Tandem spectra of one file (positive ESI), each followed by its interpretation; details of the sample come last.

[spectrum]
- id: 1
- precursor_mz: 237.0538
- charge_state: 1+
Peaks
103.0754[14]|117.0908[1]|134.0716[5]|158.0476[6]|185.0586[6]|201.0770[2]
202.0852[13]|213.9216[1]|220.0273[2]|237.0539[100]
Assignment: C10H10ClN4O+; most likely C10H9ClN4O as [M+H]+. No structure assigned. It comes off at 6.9 min.

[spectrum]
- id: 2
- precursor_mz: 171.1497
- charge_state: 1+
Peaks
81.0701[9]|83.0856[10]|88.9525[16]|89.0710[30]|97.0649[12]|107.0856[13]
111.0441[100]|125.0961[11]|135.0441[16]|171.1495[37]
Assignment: Ion formula probably C9H19N2O+. The call may need more than this one scan. Much of the strong signal is not assigned to this ion. It comes off at 7.0 min.

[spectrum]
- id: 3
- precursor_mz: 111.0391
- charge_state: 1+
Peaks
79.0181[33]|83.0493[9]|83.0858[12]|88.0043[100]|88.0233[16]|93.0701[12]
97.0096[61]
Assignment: No annotation. It comes off at 6.9 min.

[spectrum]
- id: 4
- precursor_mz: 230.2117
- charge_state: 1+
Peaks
100.1119[30] <C6H14N+>|142.1591[89] <C9H20N+ (C4H8O2 lost)>|167.1068[47]|170.1179[6]|177.0911[6]|195.1016[8]
212.0929[5]|212.1284[15]|213.1129[15]|230.2118[100] <C13H28NO2+ precursor>
Assignment: Ion formula probably C13H28NO2+. Confidence 0.81. It comes off at 7.0 min.
Candidates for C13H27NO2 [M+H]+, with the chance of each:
  0.16 methyl 3-(dibutylamino)-2-methylpropanoate, CCCCN(CCCC)CC(C)C(=O)OC
  0.04 ethyl 3-(dibutylamino)propanoate, CCCCN(CCCC)CCC(=O)OCC
  0.80 not listed

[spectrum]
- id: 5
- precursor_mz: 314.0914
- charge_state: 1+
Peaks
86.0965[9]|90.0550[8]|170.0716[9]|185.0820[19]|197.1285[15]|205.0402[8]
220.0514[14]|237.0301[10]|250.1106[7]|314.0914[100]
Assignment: Fragments with one fitting formula: 90.0550 C3H8NO2+, 86.0965 C5H12N+. It comes off at 6.9 min.

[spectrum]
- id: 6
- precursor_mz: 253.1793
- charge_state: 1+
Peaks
95.0854[18] <C7H11+>|105.0697[23] <C8H9+>|119.0854[23] <C9H11+>|133.1012[27] <C10H13+>|157.0527[19]|161.0961[100]
189.1638[28] <C14H21+ (CH2O2 + H2O lost)>|199.1483[27] <C15H19+ (3 H2O lost)>|217.1588[79] <C15H21O+ (2 H2O lost)>|235.1685[61] <C15H23O2+ (H2O lost)>
Assignment: C15H25O3+; most likely C15H24O3 as [M+H]+. No structure assigned. Confidence 0.94. It comes off at 6.9 min.

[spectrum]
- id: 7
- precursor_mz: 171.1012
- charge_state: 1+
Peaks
83.0857[32] <C6H11+ (C3H4O3 lost)>|88.9527[62]|89.0710[100]|97.0648[55] <C6H9O+ (C3H6O2 lost)>|107.0855[72] <C8H11+ (CH2O2 + H2O lost)>|111.0441[25] <C6H7O2+ (C3H8O lost)>
125.0960[70] <C8H13O+ (CH2O2 lost)>|143.1067[54] <C8H15O2+ (CO lost)>|153.0912[39] <C9H13O2+ (H2O lost)>|171.1017[32] <C9H15O3+ precursor>
Assignment: C9H15O3+; most likely C9H14O3 as [M+H]+. No structure assigned. This scan alone may not settle the call. Confidence 0.84. It comes off at 7.0 min.
Candidates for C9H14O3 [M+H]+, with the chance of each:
  0.12 3-butyl-5-hydroxy-5-methylfuran-2-one, CCCCC1=CC(C)(O)OC1=O
  0.04 4-butyl-3-hydroxy-2-methyl-2H-furan-5-one, CCCCC1=C(O)C(C)OC1=O
  0.04 5-pentanoyloxolan-2-one, CCCCC(=O)C1CCC(=O)O1
  0.80 not listed

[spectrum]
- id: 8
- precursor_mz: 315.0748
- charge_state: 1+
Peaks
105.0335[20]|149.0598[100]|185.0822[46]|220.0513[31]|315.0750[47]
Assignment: Unknown. It comes off at 7.0 min.
